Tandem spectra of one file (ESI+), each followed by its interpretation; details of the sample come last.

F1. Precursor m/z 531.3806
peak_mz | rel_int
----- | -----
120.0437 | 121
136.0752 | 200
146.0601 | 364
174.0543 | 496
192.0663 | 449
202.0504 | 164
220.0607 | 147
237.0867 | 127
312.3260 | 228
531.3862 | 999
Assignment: By mass alone: 136.0752 C8H10NO+, 120.0437 C7H6NO+. Often a marker: 136.0752 (tyrosine immonium); isomers are possible. Formula: undetermined. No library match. Elutes at 9.4 min.

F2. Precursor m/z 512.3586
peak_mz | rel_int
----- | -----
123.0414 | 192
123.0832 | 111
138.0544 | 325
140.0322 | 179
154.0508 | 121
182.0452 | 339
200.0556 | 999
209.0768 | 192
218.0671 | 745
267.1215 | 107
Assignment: By mass alone: 138.0544 C7H8NO2+. Formula: undetermined. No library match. Elutes at 9.5 min.

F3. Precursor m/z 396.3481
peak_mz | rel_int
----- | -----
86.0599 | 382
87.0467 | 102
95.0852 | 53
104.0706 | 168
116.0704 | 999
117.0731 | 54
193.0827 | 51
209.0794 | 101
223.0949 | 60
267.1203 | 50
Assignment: Composition C24H46NO3+; not identified further. A better scan would help confirm this. Elutes at 9.5 min.
Peak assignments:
  86.0599: C4H8NO+
  95.0852: C7H11+
  104.0706: C4H10NO2+
  116.0704: C5H10NO2+

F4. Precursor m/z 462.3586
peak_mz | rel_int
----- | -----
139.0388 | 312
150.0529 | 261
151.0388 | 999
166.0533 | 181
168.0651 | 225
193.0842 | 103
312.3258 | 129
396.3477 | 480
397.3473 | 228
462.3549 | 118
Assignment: By mass alone: 168.0651 C8H10NO3+, 139.0388 C7H7O3+. Formula: undetermined. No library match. Elutes at 9.5 min.

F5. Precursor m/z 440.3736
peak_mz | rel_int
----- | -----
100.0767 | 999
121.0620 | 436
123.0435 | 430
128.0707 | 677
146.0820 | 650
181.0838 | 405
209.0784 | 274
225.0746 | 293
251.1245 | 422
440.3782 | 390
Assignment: Best ion formula, uncertain: C26H50NO4+. Elutes at 9.5 min.

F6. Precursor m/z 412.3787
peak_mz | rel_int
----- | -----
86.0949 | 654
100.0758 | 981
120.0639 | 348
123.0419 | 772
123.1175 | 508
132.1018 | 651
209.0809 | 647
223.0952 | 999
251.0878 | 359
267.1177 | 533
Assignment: Composition C25H50NO3+; not identified further. A better scan would help confirm this. Some main peaks are unassigned, so the spectrum may be mixed. Elutes at 9.5 min.

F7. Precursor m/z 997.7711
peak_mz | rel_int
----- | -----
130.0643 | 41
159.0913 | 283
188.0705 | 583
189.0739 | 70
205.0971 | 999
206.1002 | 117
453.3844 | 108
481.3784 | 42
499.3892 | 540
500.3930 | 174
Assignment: Best ion formula, uncertain: C62H101N4O6+. Another ion of the same compound would help confirm this. Elutes at 9.6 min.
Peak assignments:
  130.0643: C9H8N+
  159.0913: C10H11N2+
  188.0705: C11H10NO2+
  205.0971: C11H13N2O2+
  453.3844: C30H49N2O+
  481.3784: C31H49N2O2+
  499.3892: C31H51N2O3+

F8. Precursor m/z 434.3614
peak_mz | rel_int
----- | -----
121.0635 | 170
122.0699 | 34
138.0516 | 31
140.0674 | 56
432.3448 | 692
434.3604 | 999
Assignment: Composition C25H49NNaO3+; not identified further. Another ion of the same compound would help confirm this. Elutes at 9.7 min.

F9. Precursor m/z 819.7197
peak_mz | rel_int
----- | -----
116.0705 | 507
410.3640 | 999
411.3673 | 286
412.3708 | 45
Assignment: Best ion formula, uncertain: C50H95N2O6+. Another ion of the same compound would help confirm this. Elutes at 9.7 min.
Peak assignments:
  116.0705: C5H10NO2+
  410.3640: C28H46N2+•

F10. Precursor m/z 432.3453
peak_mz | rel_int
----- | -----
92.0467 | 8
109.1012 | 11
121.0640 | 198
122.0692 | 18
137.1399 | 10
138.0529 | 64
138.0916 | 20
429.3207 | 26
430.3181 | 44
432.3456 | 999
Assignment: Likely formula C25H47NO3 ([M+Na]+, ion C25H47NNaO3+). Another ion of the same compound would help confirm this. Elutes at 9.7 min.
Peak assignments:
  92.0467: C4H7NNa+
  109.1012: C8H13+
  121.0640: C8H9O+
  138.0529: C5H9NNaO2+
  138.0916: C8H12NO+
  432.3456: C25H47NNaO3+ (precursor)

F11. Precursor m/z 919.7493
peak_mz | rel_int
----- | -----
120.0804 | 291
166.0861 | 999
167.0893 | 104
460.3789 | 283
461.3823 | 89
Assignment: By mass alone: 166.0861 C9H12NO2+, 120.0804 C8H10N+. Often a marker: 120.0804 (phenylalanine immonium); isomers are possible. Formula: undetermined. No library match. Elutes at 9.8 min.

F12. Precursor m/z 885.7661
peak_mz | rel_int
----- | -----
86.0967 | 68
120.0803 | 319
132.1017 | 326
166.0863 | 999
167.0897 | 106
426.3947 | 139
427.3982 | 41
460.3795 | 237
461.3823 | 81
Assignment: By mass alone: 166.0863 C9H12NO2+, 132.1017 C6H14NO2+, 120.0803 C8H10N+, 86.0967 C5H12N+. Often a marker: 120.0803 (phenylalanine immonium); isomers are possible. Formula: undetermined. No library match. Elutes at 9.8 min.

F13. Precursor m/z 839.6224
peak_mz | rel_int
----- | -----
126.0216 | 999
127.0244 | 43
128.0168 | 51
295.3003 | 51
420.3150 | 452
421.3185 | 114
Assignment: [2M+H]+ of C22H45NO4S; a weak lead is N-eicosanoyl-taurine, CCCCCCCCCCCCCCCCCCCC(=O)NCCS(=O)(=O)O or something close to it. Another ion of the same compound would help confirm this. Elutes at 9.9 min.
Peak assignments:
  126.0216: C2H8NO3S+
  128.0168: C5H6NOS+
  420.3150: C25H44N2OS+•

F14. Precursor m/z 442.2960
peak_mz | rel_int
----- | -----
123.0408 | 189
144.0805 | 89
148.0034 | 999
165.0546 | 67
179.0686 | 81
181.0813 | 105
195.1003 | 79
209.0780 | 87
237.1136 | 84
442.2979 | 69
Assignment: Likely N-eicosanoyl-taurine, CCCCCCCCCCCCCCCCCCCC(=O)NCCS(=O)(=O)O or a close isomer (C22H45NO4S, [M+Na]+). A better scan would help confirm this. Elutes at 9.9 min.
Peak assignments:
  144.0805: C10H10N+
  195.1003: C11H15O3+
  442.2979: C22H45NNaO4S+ (precursor)
Chance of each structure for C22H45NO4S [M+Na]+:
  N-eicosanoyl-taurine, CCCCCCCCCCCCCCCCCCCC(=O)NCCS(=O)(=O)O: 0.30
  other: 0.70

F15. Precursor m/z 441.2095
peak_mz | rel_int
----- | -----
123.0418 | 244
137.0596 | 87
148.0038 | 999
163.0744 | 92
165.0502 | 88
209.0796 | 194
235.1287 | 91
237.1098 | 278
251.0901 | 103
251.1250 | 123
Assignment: By mass alone: 137.0596 C8H9O2+. Formula: undetermined. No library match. Elutes at 9.9 min.

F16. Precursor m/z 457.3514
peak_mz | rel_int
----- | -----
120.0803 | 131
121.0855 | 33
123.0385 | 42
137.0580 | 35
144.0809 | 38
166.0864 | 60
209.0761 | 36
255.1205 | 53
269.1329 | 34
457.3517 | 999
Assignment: By mass alone: 166.0864 C9H12NO2+, 144.0809 C10H10N+, 120.0803 C8H10N+. Often a marker: 120.0803 (phenylalanine immonium); isomers are possible. Formula: undetermined. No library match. Elutes at 10.0 min.

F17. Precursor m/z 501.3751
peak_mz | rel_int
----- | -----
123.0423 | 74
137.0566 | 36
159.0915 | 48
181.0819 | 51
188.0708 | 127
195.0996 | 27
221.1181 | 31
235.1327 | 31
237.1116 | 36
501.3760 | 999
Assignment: By mass alone: 159.0915 C10H11N2+. Often a marker: 159.0915 (tryptophan immonium); isomers are possible. Formula: undetermined. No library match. Elutes at 10.1 min.

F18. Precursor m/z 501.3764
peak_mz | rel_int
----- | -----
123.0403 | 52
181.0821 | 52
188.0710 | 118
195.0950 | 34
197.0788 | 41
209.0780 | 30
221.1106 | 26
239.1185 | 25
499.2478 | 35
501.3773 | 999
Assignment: Formula: undetermined. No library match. Elutes at 10.2 min.

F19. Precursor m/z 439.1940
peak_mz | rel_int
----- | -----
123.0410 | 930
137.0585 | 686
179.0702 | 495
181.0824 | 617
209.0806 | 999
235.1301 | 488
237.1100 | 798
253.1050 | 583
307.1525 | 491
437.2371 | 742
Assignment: Best ion formula, uncertain: C20H32NaO9+. Elutes at 10.2 min.
Peak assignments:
  137.0585: C8H9O2+
  179.0702: C10H11O3+
  181.0824: C8H14NaO3+
  209.0806: C11H13O4+
  235.1301: C12H20NaO3+
  237.1100: C11H18NaO4+
  253.1050: C11H18NaO5+
  307.1525: C17H23O5+

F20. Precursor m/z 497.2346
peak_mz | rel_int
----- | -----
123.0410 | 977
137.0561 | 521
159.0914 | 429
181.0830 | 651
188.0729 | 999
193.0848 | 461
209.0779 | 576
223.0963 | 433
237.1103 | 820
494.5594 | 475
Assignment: Best ion formula, uncertain: C23H38NaO10+. A better scan would help confirm this. Elutes at 10.3 min.
Peak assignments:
  137.0561: C6H10NaO2+
  181.0830: C8H14NaO3+
  193.0848: C11H13O3+
  209.0779: C9H14NaO4+
  223.0963: C12H15O4+
  237.1103: C11H18NaO4+

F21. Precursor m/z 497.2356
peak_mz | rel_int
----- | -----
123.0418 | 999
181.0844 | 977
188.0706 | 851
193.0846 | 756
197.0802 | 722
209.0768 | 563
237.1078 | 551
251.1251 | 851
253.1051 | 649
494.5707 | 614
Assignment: Likely formula C23H38O10 ([M+Na]+, ion C23H38NaO10+). A better scan would help confirm this. Elutes at 10.3 min.
Peak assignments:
  193.0846: C11H13O3+
  197.0802: C10H13O4+
  251.1251: C12H20NaO4+
  253.1051: C11H18NaO5+

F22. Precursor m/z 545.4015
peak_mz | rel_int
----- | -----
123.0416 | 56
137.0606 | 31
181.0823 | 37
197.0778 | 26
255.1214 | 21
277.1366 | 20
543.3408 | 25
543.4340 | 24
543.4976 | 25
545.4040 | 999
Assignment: Formula: undetermined. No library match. Elutes at 10.4 min.

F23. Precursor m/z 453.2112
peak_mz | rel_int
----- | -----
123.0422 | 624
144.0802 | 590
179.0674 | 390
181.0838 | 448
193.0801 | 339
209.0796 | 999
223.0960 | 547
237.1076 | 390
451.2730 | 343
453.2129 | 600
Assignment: By mass alone: 144.0802 C10H10N+. Formula: undetermined. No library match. Elutes at 10.4 min.

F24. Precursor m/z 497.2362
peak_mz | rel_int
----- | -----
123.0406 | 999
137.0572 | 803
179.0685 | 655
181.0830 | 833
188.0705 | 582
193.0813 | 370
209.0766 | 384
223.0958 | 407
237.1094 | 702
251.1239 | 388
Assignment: Best ion formula, uncertain: C23H38NaO10+. Elutes at 10.6 min.
Peak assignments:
  137.0572: C6H10NaO2+
  179.0685: C8H12NaO3+
  181.0830: C8H14NaO3+
  223.0958: C12H15O4+
  237.1094: C11H18NaO4+

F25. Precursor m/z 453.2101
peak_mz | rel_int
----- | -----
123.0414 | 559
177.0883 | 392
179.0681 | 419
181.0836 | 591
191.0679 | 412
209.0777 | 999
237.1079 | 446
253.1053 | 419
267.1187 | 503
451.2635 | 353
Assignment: Best ion formula, uncertain: C21H34NaO9+. Elutes at 10.6 min.
Peak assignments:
  177.0883: C9H14NaO2+
  179.0681: C8H12NaO3+
  181.0836: C8H14NaO3+
  191.0679: C9H12NaO3+
  209.0777: C9H14NaO4+

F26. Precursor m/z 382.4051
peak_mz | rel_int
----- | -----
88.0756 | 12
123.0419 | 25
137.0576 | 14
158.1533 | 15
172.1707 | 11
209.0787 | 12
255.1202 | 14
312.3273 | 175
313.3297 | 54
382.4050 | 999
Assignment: Composition C25H52NO+; not identified further. Elutes at 10.7 min.

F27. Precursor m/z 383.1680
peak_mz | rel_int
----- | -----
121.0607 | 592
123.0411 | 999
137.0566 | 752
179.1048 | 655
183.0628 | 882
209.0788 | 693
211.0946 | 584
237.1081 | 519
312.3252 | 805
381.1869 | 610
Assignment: Likely formula C17H28O8 ([M+Na]+, ion C17H28NaO8+). A better scan would help confirm this. Elutes at 10.8 min.
Peak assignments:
  137.0566: C6H10NaO2+
  179.1048: C9H16NaO2+
  183.0628: C7H12NaO4+
  209.0788: C9H14NaO4+
  211.0946: C9H16NaO4+

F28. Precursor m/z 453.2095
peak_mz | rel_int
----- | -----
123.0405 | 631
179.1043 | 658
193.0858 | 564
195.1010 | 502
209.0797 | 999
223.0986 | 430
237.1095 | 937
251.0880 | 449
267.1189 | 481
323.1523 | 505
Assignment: Likely formula C21H34O9 ([M+Na]+, ion C21H34NaO9+). Elutes at 10.8 min.
Peak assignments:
  179.1043: C9H16NaO2+
  193.0858: C11H13O3+
  195.1010: C11H15O3+
  209.0797: C11H13O4+
  237.1095: C11H18NaO4+
  251.0880: C11H16NaO5+
  267.1189: C12H20NaO5+

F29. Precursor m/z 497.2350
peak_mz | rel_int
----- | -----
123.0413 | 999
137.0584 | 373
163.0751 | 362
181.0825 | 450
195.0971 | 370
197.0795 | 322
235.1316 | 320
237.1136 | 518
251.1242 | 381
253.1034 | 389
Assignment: Likely formula C23H38O10 ([M+Na]+, ion C23H38NaO10+). A better scan would help confirm this. Elutes at 10.8 min.
Peak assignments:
  163.0751: C10H11O2+
  181.0825: C8H14NaO3+
  197.0795: C10H13O4+
  235.1316: C14H19O3+
  251.1242: C12H20NaO4+
  253.1034: C11H18NaO5+

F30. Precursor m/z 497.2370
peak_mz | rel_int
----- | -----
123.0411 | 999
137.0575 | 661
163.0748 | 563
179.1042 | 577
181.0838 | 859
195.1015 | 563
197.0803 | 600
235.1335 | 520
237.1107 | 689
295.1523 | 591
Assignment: Likely formula C23H38O10 ([M+Na]+, ion C23H38NaO10+). A better scan would help confirm this. Elutes at 10.9 min.
Peak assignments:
  137.0575: C6H10NaO2+
  163.0748: C10H11O2+
  179.1042: C9H16NaO2+
  181.0838: C8H14NaO3+
  195.1015: C11H15O3+
  197.0803: C10H13O4+

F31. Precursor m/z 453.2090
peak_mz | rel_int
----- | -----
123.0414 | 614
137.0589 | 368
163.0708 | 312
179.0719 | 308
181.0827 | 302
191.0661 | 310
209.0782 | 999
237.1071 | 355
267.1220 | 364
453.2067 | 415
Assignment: Best ion formula, uncertain: C21H34NaO9+. A better scan would help confirm this. Elutes at 10.9 min.

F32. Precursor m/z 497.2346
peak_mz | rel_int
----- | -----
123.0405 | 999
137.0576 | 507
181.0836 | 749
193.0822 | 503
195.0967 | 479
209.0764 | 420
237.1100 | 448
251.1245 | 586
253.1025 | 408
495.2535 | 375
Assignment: Best ion formula, uncertain: C23H38NaO10+. A better scan would help confirm this. Elutes at 11.1 min.

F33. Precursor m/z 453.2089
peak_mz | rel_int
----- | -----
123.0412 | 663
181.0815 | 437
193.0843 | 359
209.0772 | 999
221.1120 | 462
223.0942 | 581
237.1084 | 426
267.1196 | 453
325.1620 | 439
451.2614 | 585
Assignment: Best ion formula, uncertain: C21H34NaO9+. A better scan would help confirm this. Elutes at 11.2 min.

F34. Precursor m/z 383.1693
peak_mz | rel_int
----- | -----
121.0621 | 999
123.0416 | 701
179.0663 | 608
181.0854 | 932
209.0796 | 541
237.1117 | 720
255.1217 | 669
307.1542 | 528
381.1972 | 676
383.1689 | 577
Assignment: Likely formula C17H28O8 ([M+Na]+, ion C17H28NaO8+). Elutes at 11.3 min.
Peak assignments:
  121.0621: C6H10NaO+
  181.0854: C10H13O3+
  209.0796: C11H13O4+
  237.1117: C13H17O4+
  255.1217: C13H19O5+
  307.1542: C17H23O5+ (loss of H5NaO3)
  383.1689: C17H28NaO8+ (precursor)

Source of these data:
Mass spectrometer: maXis
Preparation in this study: Fatty acids chemically coupled to amines; crude mixtures analysed by LC-MS/MS on a Bruker maXis Q-ToF in positive mode, Kinetex polar C18 column, water/acetonitrile with 0.1% formic acid gradient.
Method: LC-MS/MS positive mode, maXis Q-ToF
Material: synthetic N-acyl amide mixture from C20:0 fatty acid
Run type: standard
Study: Synthetic mixtures of acyl amides
Accession: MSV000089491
